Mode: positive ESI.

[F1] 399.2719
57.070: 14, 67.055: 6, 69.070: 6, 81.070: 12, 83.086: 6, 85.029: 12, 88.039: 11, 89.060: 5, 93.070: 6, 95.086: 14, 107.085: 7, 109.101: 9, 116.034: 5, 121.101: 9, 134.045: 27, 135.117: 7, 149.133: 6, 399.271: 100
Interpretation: Best ion formula, uncertain: C20H40NaO6+. This scan alone may not settle the call. Observed at 7.0 min.
Assigned peaks: 57.070 = C4H9+; 67.055 = C5H7+; 69.070 = C5H9+; 81.070 = C6H9+; 83.086 = C6H11+; 85.029 = C4H5O2+; 89.060 = C4H9O2+; 93.070 = C7H9+; 95.086 = C7H11+; 107.085 = C8H11+; 109.101 = C8H13+; 135.117 = C10H15+; 149.133 = C11H17+; 399.271 = precursor

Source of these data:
Organism or sample type: Homo sapiens
Instrument: Q Exactive
Study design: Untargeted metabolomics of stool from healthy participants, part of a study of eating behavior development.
Method: C18 RP-UHPLC, Q Exactive, positive mode
Clinical group: healthy
Material: stool
Extract: ethanol-water (9:1)
Data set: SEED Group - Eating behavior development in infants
Tags: Metabolomics
